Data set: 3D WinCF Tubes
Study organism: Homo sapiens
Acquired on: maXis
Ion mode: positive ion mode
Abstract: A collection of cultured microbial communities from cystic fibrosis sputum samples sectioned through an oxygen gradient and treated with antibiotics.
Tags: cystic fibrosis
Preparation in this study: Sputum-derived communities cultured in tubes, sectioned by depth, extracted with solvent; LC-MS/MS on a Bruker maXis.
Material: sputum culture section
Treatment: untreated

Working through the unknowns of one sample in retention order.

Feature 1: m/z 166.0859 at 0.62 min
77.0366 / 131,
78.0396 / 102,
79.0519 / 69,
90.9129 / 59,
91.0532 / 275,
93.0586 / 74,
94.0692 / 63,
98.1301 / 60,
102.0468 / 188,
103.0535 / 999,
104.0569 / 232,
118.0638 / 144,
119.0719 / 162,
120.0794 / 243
Neutral losses: CH2O2 to 120.0794, C2H5NO2 to 91.0532. Tentatively Phenylalanine, NC(Cc1ccccc1)C(=O)O (C9H11NO2, [M+H]+).
Possible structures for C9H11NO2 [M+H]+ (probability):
- Phenylalanine, NC(Cc1ccccc1)C(=O)O: 0.66
- not listed: 0.34

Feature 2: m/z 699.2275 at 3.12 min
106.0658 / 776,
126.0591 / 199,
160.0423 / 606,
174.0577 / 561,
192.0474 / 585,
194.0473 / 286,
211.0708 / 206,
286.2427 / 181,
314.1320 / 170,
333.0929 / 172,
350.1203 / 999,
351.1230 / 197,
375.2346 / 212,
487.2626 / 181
Tentative composition C32H39N6O8S2+.

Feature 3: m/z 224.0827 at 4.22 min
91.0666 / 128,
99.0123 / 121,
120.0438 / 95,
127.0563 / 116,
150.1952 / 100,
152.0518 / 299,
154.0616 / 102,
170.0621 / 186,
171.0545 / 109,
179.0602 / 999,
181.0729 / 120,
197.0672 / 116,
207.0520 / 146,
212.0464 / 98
Neutral losses: CH3NO to 179.0602. [M+H]+ of C13H9N3O; a weak lead is phenazine-1-carboxamide, NC(=O)c1cccc2nc3ccccc3nc12 or something close to it. Much of the strong signal is not assigned to this ion.

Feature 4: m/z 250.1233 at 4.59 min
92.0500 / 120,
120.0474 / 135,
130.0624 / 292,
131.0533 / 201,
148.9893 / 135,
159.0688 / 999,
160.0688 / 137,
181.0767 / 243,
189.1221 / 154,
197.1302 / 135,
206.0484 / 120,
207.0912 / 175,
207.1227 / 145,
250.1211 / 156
Fragments with one fitting formula: 92.0500 C6H6N+.

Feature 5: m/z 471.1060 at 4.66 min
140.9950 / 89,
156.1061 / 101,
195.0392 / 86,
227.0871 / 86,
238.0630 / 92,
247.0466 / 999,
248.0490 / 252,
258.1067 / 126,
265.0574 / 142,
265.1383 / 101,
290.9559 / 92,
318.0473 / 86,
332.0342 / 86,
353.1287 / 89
Tentative composition C26H16N4NaO4+. This ion alone may not settle the call.

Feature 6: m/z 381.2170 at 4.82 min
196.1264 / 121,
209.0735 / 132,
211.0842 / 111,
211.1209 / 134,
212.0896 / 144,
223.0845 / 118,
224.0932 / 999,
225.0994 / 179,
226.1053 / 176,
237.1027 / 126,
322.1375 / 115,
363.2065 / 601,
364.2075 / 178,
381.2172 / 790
Neutral losses: H2O to 363.2065. Tentative composition C23H29N2O3+.

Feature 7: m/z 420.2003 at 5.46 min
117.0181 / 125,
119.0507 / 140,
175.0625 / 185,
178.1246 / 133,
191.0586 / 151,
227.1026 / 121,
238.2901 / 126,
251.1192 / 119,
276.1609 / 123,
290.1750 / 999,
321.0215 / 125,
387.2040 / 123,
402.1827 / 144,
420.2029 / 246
Tentative composition C22H30NO7+.

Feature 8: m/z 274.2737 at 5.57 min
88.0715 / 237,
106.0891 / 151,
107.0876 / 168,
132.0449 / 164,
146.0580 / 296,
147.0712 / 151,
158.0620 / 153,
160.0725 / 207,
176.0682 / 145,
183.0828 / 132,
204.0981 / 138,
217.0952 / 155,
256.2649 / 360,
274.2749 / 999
Tentative composition C16H36NO2+. Much of the strong signal is not assigned to this ion.

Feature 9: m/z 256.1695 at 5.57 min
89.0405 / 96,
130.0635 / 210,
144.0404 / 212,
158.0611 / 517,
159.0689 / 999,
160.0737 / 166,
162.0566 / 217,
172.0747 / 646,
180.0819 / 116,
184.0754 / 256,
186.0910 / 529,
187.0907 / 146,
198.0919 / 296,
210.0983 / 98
Tentative composition C17H22NO+. A better scan would help confirm this.

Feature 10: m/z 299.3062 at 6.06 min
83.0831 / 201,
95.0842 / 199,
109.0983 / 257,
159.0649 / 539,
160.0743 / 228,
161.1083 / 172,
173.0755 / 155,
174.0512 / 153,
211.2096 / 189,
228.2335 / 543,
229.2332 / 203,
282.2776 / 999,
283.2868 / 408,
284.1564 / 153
Neutral losses: NH3 to 282.2776. [M+H]+ of C18H38N2O; a weak lead is N-(4-aminobutyl)tetradecanamide, CCCCCCCCCCCCCC(=O)NCCCCN or something close to it. Much of the strong signal is not assigned to this ion.

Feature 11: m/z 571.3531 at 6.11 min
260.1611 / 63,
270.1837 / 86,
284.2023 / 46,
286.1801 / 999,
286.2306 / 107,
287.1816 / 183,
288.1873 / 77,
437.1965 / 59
Tentative composition C36H47N2O4+. This ion alone may not settle the call.

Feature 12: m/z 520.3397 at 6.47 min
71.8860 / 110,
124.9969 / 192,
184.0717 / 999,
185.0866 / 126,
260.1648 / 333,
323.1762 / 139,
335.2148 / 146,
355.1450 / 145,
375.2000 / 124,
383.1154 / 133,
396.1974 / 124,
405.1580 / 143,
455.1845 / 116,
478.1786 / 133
Tentative composition C26H51NO7P+. Much of the strong signal is not assigned to this ion.

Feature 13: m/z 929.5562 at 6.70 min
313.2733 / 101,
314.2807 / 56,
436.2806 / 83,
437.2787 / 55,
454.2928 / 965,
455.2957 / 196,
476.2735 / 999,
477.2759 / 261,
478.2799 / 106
Tentative composition C42H88N2NaO14P2+.

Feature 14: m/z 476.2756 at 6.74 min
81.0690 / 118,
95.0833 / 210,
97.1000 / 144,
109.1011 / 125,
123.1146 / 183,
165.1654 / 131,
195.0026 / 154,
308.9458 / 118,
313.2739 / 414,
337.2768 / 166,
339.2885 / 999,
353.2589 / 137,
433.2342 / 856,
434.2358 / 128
A weak lead: LPE 16:0, C21H44NO7P, [M+Na]+.

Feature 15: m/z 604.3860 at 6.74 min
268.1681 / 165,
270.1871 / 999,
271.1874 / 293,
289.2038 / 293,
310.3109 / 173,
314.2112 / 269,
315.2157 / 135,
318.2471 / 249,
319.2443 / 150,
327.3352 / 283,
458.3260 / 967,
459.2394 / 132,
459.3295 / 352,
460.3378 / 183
Neutral losses: C6H10O4 to 458.3260.

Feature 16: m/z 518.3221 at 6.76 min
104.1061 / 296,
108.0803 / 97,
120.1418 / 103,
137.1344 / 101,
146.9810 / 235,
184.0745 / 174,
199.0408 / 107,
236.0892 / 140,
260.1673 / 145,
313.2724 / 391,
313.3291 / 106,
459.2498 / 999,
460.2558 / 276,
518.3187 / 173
Neutral losses: C3H9N to 459.2498. Likely the lipid LPC 16:0 (C24H50NO7P, [M+Na]+).

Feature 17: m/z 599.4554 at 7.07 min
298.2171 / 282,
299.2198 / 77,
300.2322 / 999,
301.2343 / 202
Tentative composition C40H59N2O2+.

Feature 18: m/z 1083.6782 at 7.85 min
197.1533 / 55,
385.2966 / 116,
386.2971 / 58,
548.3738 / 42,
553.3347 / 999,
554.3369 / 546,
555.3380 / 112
Ion formula C56H100NaO18+; adduct and structure open. This ion alone may not settle the call. Much of the strong signal is not assigned to this ion.

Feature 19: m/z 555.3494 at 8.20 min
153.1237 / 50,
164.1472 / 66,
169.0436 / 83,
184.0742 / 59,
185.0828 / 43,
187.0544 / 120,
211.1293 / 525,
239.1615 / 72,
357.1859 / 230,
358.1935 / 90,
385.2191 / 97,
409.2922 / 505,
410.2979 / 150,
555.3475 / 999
Neutral losses: C6H10O4 to 409.2922. [M+Na]+ of C28H52O9; a weak lead is CCCCCCCCCC(CC(=O)O)OC(=O)CC(CCCCCCC)OC1OC(C)C(O)C(O)C1O or something close to it.
Possible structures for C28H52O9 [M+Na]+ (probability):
- CCCCCCCCCC(CC(=O)O)OC(=O)CC(CCCCCCC)OC1OC(C)C(O)C(O)C1O: 0.40
- CCCCCCCCCC(CC(=O)OC(CCCCCCC)CC(=O)O)OC1OC(C)C(O)C(O)C1O: 0.15
- not listed: 0.45

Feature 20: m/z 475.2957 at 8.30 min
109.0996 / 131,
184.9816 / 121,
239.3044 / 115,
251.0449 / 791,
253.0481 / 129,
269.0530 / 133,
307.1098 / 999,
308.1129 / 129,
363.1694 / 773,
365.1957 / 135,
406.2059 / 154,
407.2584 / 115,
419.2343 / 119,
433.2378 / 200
Neutral losses: C4H8 to 419.2343. Tentative composition C28H44O4P+.
Possible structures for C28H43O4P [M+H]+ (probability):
- CC(C)(C)CC(C)(C)c1ccc(OP(=O)(O)Oc2ccc(C(C)(C)CC(C)(C)C)cc2)cc1: 0.37
- bis(2,4-ditert-butylphenyl) hydrogen phosphate, CC(C)(C)c1ccc(OP(=O)(O)Oc2ccc(C(C)(C)C)cc2C(C)(C)C)c(C(C)(C)C)c1: 0.04
- not listed: 0.59

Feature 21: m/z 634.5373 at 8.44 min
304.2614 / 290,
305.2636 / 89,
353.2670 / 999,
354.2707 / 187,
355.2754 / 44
Tentative composition C39H72NO5+. A better scan would help confirm this.

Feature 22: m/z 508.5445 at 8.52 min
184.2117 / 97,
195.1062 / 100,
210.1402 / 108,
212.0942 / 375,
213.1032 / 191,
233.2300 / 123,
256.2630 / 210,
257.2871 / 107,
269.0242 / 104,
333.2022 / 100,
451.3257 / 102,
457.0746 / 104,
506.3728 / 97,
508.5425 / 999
Tentative composition C34H70NO+. A better scan would help confirm this.

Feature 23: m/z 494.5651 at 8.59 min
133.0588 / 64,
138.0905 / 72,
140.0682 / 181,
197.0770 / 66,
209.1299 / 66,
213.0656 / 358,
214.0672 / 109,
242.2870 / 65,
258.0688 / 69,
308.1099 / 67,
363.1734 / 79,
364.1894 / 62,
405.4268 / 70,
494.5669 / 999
Tentative composition C34H72N+. A better scan would help confirm this.

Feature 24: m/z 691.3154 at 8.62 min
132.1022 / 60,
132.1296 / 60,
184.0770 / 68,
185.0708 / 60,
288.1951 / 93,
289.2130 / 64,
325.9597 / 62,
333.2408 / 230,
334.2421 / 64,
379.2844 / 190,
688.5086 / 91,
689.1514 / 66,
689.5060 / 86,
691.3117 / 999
Tentative composition C34H54NaO9P2+. This ion alone may not settle the call.

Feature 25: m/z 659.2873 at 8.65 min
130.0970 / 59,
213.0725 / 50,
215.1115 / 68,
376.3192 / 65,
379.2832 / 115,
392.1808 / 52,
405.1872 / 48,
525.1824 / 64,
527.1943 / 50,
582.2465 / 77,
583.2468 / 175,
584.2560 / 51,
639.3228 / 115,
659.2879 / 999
Neutral losses: C2H5NO2 to 584.2560.

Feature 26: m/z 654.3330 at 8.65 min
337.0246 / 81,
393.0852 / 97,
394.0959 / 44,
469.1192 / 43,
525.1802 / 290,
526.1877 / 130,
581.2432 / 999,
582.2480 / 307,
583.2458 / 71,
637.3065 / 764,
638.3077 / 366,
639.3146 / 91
Neutral losses: NH3 to 637.3065. Tentative composition C33H54NO8P2+. The call may need more than this one scan.
Possible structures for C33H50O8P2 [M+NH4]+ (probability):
- CC(C)(C)c1ccc(OP2(=O)OCC3(CO2)COP(=O)(Oc2ccc(C(C)(C)C)cc2C(C)(C)C)OC3)c(C(C)(C)C)c1: 0.30
- not listed: 0.70

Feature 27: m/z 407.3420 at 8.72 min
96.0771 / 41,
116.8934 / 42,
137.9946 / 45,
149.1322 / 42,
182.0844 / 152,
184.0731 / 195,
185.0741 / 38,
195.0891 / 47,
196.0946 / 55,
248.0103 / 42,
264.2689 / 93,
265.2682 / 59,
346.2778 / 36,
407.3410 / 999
Fragments with one fitting formula: 149.1322 C11H17+.

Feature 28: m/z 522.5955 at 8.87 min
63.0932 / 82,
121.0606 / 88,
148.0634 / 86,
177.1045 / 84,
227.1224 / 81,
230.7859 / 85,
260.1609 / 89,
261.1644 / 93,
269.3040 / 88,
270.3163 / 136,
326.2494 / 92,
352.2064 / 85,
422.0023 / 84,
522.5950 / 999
Tentative composition C36H76N+.

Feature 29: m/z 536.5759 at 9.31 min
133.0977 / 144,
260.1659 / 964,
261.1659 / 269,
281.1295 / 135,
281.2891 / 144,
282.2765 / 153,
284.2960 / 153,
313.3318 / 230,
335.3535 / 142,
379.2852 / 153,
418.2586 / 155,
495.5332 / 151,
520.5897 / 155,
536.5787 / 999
Tentative composition C36H74NO+. A better scan would help confirm this. Much of the strong signal is not assigned to this ion.
